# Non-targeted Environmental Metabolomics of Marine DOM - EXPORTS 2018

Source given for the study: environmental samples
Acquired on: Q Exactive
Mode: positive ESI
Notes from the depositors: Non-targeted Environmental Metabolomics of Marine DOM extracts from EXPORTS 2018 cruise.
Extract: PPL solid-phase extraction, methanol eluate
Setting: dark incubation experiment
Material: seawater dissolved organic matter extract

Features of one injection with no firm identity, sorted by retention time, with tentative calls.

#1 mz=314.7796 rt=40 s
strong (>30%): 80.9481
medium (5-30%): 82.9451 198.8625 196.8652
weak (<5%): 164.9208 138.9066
Likely inorganic or metal-containing ion.

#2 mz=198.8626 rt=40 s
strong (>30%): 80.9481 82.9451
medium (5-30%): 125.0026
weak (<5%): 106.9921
Likely inorganic or metal-containing ion.

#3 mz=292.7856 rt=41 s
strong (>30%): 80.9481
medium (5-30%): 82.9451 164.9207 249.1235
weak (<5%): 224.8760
Likely inorganic or metal-containing ion.

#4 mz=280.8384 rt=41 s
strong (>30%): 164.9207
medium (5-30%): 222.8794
Likely inorganic or metal-containing ion.

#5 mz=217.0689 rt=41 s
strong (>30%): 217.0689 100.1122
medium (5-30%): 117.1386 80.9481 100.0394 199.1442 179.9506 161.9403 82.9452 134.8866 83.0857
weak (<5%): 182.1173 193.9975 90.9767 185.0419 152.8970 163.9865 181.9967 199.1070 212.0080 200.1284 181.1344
Likely inorganic or metal-containing ion. A better scan would help confirm this.

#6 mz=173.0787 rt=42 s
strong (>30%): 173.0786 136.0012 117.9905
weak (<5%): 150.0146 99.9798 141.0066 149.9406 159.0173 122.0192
Tentative composition C6H14NaO4+. The call may need more than this one scan.

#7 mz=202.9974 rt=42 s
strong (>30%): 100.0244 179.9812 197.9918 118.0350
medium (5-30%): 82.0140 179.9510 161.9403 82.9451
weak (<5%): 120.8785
Reads as magnesium adduct ion (MgC4H7N2O4S+).

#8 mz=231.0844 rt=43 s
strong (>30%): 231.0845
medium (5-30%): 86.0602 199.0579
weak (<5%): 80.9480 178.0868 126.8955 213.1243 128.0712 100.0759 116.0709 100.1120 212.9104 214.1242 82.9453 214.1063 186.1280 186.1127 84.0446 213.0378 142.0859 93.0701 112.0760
Tentative composition C8H16NaO6+. The call may need more than this one scan.
